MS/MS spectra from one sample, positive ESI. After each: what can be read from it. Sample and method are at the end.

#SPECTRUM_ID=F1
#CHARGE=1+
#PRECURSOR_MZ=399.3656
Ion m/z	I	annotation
77.006	106	C2H5OS+
81.070	222	C6H9+
83.086	1109	C6H11+
84.045	308
85.048	71
85.101	551	C6H13+
87.026	288	C4H7S+
95.086	377	C7H11+
97.101	1077	C7H13+
101.042	215	C5H9S+
101.096	70	C6H13O+
102.055	337
105.037	87	C4H9OS+
109.101	205	C8H13+
111.117	520	C8H15+
115.057	71	C6H11S+
119.052	105	C5H11OS+
123.116	87	C9H15+
133.068	63	C6H13OS+
175.114	71	C9H19OS+
189.131	83	C10H21OS+
199.073	472
245.193	79	C14H29OS+ (loss of C11H22)
299.161	279
355.342	566
373.363	68
381.355	225	C25H49S+ (loss of H2O)
399.366	10000	precursor
Best ion formula, uncertain: C25H51OS+. Retention time: 6.7 min.

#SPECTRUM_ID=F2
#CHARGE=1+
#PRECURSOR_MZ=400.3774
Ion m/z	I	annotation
83.086	286
85.102	242
88.076	1375	C4H10NO+
95.086	207
311.294	10000	C20H39O2+ (loss of C4H11NO)
400.377	6206	precursor
Likely formula C24H50NO3 ([M]+, ion C24H50NO3+). Retention time: 6.5 min.
Structure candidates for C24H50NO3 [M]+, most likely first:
  2-hydroxyethyl-dimethyl-(2-octadecanoyloxyethyl)azanium, CCCCCCCCCCCCCCCCCC(=O)OCC[N+](C)(C)CCO 0.49
  none of these 0.51

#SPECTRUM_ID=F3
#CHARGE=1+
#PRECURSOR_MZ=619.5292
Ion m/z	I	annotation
85.029	546	C4H5O2+
107.085	501	C8H11+
121.101	894	C9H13+
149.096	4932	C10H13O+
163.112	1401	C11H15O+
165.055	402	C9H9O3+
165.091	389
175.112	418	C12H15O+
189.092	1002	C12H13O2+
191.107	6099	C12H15O2+
201.164	1340	C15H21+
209.118	765	C12H17O3+
219.102	376
221.118	4011	C13H17O3+
229.159	3262	C16H21O+
247.170	2654	C16H23O2+
257.153	1375	C17H21O2+
265.179	1104	C16H25O3+
269.248	1050	C17H33O2+
270.250	1039
275.164	4807	C17H23O3+
283.263	10000	C18H35O2+
284.266	9966
293.173	1516
311.185	518	C17H27O5+
447.346	501	C28H47O4+ (loss of C11H24O)
517.462	9609	C34H61O3+ (loss of C5H10O2)
619.525	1517	precursor
Best ion formula, uncertain: C39H71O5+. This ion alone may not settle the call. Retention time: 6.5 min.

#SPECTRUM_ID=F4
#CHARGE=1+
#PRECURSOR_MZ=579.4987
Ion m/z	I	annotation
81.070	4956	C6H9+
83.086	8530	C6H11+
93.070	1442	C7H9+
95.086	5068	C7H11+
97.101	10000	C7H13+
105.070	1370	C8H9+
107.086	2300	C8H11+
109.101	3936	C8H13+
111.117	4739	C8H15+
119.086	2422	C9H11+
121.101	2496	C9H13+
123.117	2473	C9H15+
125.133	2164	C9H17+
133.101	3403	C10H13+
135.117	2180	C10H15+
137.132	1356	C10H17+
147.117	3621	C11H15+
149.133	2493	C11H17+
151.112	1676	C10H15O+
161.133	3232	C12H17+
163.148	2119	C12H19+
165.128	1569	C11H17O+
175.148	2864	C13H19+
179.143	2000	C12H19O+
189.164	2000	C14H21+
193.159	1708	C13H21O+
245.226	8960	C18H29+
263.237	7417	C18H31O+
Best ion formula, uncertain: C36H67O5+. Retention time: 6.4 min.
Structure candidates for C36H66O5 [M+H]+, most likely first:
  CCCCCCC(O)CC=CCCCCCCCC(=O)OC(CC=CCCCCCCCC(=O)O)CCCCCC 0.16
  CCCCCCC(O)CC=CCCCCCCCC(=O)OC(=O)CCCCCCCC=CCC(O)CCCCCC 0.07
  CCCCCCC(CC=CCCCCCCCC(=O)O)OC(CC=CCCCCCCCC(=O)O)CCCCCC 0.05
  10-[(Z)-10-hydroxyoctadec-12-enoyl]oxyoctadec-12-enoic acid, CCCCCC=CCC(O)CCCCCCCCC(=O)OC(CC=CCCCCC)CCCCCCCCC(=O)O 0.03
  none of these 0.69

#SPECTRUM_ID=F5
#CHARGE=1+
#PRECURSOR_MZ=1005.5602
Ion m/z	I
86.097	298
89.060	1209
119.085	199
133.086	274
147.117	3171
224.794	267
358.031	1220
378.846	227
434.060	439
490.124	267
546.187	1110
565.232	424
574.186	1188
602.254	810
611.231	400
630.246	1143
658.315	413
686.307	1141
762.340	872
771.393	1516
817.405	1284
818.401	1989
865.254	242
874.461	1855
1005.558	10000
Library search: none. No confident formula. Low-mass fragments fit 147.117 C11H15+, 119.085 C9H11+, 89.060 C4H9O2+, 86.097 C5H12N+. Commonly read as 89.060 (polyethylene glycol unit), though other structures fit. Retention time: 6.5 min.

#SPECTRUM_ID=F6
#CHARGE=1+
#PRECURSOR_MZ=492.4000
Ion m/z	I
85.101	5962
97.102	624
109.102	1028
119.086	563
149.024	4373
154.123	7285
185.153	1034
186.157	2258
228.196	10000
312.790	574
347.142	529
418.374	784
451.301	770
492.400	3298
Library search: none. No confident formula. Low-mass fragments fit 154.123 C9H16NO+, 119.086 C9H11+, 109.102 C8H13+, 97.102 C7H13+, 85.101 C6H13+. Retention time: 6.4 min.

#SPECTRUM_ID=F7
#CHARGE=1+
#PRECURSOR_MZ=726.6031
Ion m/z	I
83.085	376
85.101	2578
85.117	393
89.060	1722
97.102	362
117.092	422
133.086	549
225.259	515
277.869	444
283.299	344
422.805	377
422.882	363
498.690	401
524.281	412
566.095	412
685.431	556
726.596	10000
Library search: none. No confident formula. Low-mass fragments fit 133.086 C6H13O3+, 117.092 C6H13O2+, 97.102 C7H13+, 89.060 C4H9O2+, 85.101 C6H13+, 83.085 C6H11+. Commonly read as 133.086 (polyethylene glycol unit), 89.060 (polyethylene glycol unit), though other structures fit. Retention time: 6.8 min.

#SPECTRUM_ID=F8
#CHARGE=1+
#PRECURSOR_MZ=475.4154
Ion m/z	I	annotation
85.101	310
107.049	10000	C7H7O+
121.065	408	C8H9O+
149.060	4602	C9H9O2+
163.112	1028	C11H15O+
167.070	515	C9H11O3+
205.123	262
447.349	205
Tentatively octadecyl 3-(3-tert-butyl-4-hydroxyphenyl)propanoate, CCCCCCCCCCCCCCCCCCOC(=O)CCc1ccc(O)c(C(C)(C)C)c1 or a related isomer (C31H54O3, [M+H]+). Retention time: 6.7 min.
Structure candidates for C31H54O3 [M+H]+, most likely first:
  octadecyl 3-(3-tert-butyl-4-hydroxyphenyl)propanoate, CCCCCCCCCCCCCCCCCCOC(=O)CCc1ccc(O)c(C(C)(C)C)c1 0.41
  tetradecyl 3-(3,5-ditert-butyl-4-hydroxyphenyl)propanoate, CCCCCCCCCCCCCCOC(=O)CCc1cc(C(C)(C)C)c(O)c(C(C)(C)C)c1 0.04
  none of these 0.55

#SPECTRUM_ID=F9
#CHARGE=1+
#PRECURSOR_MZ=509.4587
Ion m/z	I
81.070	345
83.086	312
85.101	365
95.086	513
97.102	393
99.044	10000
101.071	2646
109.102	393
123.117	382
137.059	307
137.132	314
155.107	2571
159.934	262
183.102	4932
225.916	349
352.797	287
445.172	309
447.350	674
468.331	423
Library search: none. Formula candidates: C32H61O4+, score 0.54. Top candidate: [M+H]+ of C32H60O4. Under C32H61O4+: fragment formulas: 183.102 C10H15O3+, 155.107 C9H15O2+, 99.044 C5H7O2+, 95.086 C7H11+. Retention time: 6.6 min.

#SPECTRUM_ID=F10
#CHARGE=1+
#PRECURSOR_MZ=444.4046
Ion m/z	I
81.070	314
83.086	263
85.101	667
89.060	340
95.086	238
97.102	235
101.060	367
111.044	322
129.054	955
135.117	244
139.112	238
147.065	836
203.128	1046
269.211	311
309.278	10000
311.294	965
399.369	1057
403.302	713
Best ion formula, uncertain: C26H54NO4+. This scan alone may not settle the call. Much of the strong signal is not assigned to this ion. Retention time: 6.4 min.

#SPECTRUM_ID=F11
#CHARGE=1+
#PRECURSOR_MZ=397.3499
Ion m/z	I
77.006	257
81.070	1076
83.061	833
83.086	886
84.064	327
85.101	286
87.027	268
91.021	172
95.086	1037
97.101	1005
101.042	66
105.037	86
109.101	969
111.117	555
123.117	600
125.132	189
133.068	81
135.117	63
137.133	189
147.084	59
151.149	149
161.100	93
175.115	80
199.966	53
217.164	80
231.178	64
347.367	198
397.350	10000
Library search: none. Formula candidates: C25H49OS+, score 0.46. Low-mass fragments fit 151.149 C11H19+, 137.133 C10H17+, 135.117 C10H15+, 125.132 C9H17+, 123.117 C9H15+, 111.117 C8H15+, 109.101 C8H13+, 97.101 C7H13+, 95.086 C7H11+, 85.101 C6H13+, 83.086 C6H11+, 83.061 C4H7N2+, 81.070 C6H9+. Retention time: 6.6 min.

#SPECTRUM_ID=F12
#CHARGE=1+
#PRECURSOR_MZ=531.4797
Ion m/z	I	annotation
85.101	220
107.049	10000	C7H7O+
121.065	232
149.060	5669	C9H9O2+
163.112	1078	C11H15O+
167.071	1073	C9H11O3+
447.348	260
[M+H]+ of C35H62O3; probably Irganox 1076, CCCCCCCCCCCCCCCCCCOC(=O)CCc1cc(C(C)(C)C)c(O)c(C(C)(C)C)c1 or a near isomer. Retention time: 6.8 min.
Structure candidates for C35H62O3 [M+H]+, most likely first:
  Irganox 1076, CCCCCCCCCCCCCCCCCCOC(=O)CCc1cc(C(C)(C)C)c(O)c(C(C)(C)C)c1 0.77
  octadecyl 3-[3,5-di(butan-2-yl)-4-hydroxyphenyl]propanoate, CCCCCCCCCCCCCCCCCCOC(=O)CCc1cc(C(C)CC)c(O)c(C(C)CC)c1 0.04
  none of these 0.19

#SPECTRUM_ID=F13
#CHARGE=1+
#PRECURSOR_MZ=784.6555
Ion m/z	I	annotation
87.044	674	C4H7O2+
89.060	10000
95.086	832	C7H11+
101.059	608	C5H9O2+
107.070	558	C4H11O3+
113.132	2067	C8H17+
133.086	4346
175.096	554	C8H15O4+
177.113	1011
186.159	664
255.302	521
283.174	1003	C12H27O7+
516.922	602
Best ion formula, uncertain: C42H90NO11+. This scan alone may not settle the call. Retention time: 6.7 min.

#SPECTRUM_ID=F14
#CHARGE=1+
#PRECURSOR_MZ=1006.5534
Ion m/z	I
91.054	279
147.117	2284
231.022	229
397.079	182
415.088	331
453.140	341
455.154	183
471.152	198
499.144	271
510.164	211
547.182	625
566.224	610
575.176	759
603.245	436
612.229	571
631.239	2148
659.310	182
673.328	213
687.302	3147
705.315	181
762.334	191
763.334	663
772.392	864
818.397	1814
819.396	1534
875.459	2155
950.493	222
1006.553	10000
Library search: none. No confident formula. Low-mass fragments fit 147.117 C11H15+, 91.054 C7H7+. Retention time: 6.4 min.

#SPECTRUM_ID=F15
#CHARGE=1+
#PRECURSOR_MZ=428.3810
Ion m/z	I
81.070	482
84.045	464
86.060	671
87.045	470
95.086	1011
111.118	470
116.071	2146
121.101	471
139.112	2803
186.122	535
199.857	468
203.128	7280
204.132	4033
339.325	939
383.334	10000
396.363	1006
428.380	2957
Best ion formula, uncertain: C26H51O4+. What was isolated is the M+1 isotope of that ion. Retention time: 6.5 min.

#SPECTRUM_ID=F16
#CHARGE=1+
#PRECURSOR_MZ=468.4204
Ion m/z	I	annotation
79.054	1075	C6H7+
81.070	7905	C6H9+
83.085	906	C6H11+
84.081	3542	C5H10N+
93.070	2133	C7H9+
95.086	4204	C7H11+
96.081	1459	C6H10N+
100.075	844	C5H10NO+
105.069	1048	C8H9+
107.086	2411	C8H11+
109.101	3420	C8H13+
110.096	886	C7H12N+
119.085	1148	C9H11+
121.101	1570	C9H13+
123.117	1366	C9H15+
126.091	1813	C7H12NO+
133.100	1116	C10H13+
135.117	1526	C10H15+
137.132	1009	C10H17+
147.116	857	C11H15+
149.132	1147	C11H17+
152.144	3357	C10H18N+
194.153	1103	C12H20NO+
220.206	2449	C15H26N+
342.316	2544	C24H40N+ (loss of C8H14O)
410.380	2781	C29H48N+ (loss of C3H6O)
423.367	2438
468.417	10000	precursor
Likely formula C32H53NO ([M+H]+, ion C32H54NO+). Retention time: 6.7 min.

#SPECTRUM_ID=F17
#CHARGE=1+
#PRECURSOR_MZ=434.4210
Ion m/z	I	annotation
81.070	254
83.085	354
85.101	10000	C6H13+
95.085	309
97.101	1688	C7H13+
99.117	1505	C7H15+
109.101	291
111.116	765	C8H15+
113.132	643	C8H17+
117.091	1808	C6H13O2+
125.132	307
127.148	285
141.163	364
155.179	264
169.195	323
170.190	361
225.257	687	C16H33+
283.298	956
341.340	707	C22H45O2+ (loss of C3H11NO2)
393.318	1406
417.390	667
419.346	981
Tentatively 1-[1-(1-hexadecoxypropan-2-yloxy)propan-2-yloxy]propan-2-ol, CCCCCCCCCCCCCCCCOCC(C)OCC(C)OCC(C)O or a related isomer (C25H52O4, [M+NH4]+). Retention time: 6.5 min.
Structure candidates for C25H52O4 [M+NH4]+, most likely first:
  1-[1-(1-hexadecoxypropan-2-yloxy)propan-2-yloxy]propan-2-ol, CCCCCCCCCCCCCCCCOCC(C)OCC(C)OCC(C)O 0.40
  2-[2-(2-hexadecoxypropoxy)propoxy]propan-1-ol, CCCCCCCCCCCCCCCCOC(C)COC(C)COC(C)CO 0.06
  none of these 0.54

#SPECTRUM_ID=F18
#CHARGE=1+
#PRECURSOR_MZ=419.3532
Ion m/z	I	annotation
85.101	218
107.049	10000	C7H7O+
121.064	370
149.060	1302	C9H9O2+
[M+H]+ of C27H46O3; probably octadecyl 3-(4-hydroxyphenyl)propanoate, CCCCCCCCCCCCCCCCCCOC(=O)CCc1ccc(O)cc1 or a near isomer. Retention time: 6.8 min.
Structure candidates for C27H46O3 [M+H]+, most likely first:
  octadecyl 3-(4-hydroxyphenyl)propanoate, CCCCCCCCCCCCCCCCCCOC(=O)CCc1ccc(O)cc1 0.72
  none of these 0.28

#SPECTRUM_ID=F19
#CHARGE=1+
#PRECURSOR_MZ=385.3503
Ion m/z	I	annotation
77.006	233	C2H5OS+
81.070	381	C6H9+
83.086	1158	C6H11+
85.101	555	C6H13+
87.026	421	C4H7S+
91.021	67	C3H7OS+
95.086	563	C7H11+
97.101	1305	C7H13+
99.117	62	C7H15+
101.042	197	C5H9S+
105.037	199	C4H9OS+
109.101	196	C8H13+
111.117	606	C8H15+
119.053	128	C5H11OS+
123.117	122	C9H15+
125.132	184	C9H17+
133.068	151	C6H13OS+
147.084	71	C7H15OS+
175.116	116	C9H19OS+
189.131	77	C10H21OS+ (loss of C14H28)
203.147	79	C11H23OS+ (loss of C13H26)
217.162	122	C12H25OS+ (loss of C12H24)
231.179	149	C13H27OS+ (loss of C11H22)
245.194	126	C14H29OS+ (loss of C10H20)
259.211	50
273.226	54	C16H33OS+ (loss of C8H16)
367.339	258	C24H47S+ (loss of H2O)
385.350	10000	precursor
Best ion formula, uncertain: C24H49OS+. Retention time: 6.5 min.

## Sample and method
Organism or sample type: Amycolatopsis
Mass spectrometer: Q-Exactive
Preparation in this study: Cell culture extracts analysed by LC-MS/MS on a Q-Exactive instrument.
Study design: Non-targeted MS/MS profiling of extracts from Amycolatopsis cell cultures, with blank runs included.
Material: cell culture extract
Method: Q-Exactive LC-MS/MS
Study: Amycolatopsis Extracts
Keywords: Amycolatopsis, LC-MS/MS, extracts
Accession: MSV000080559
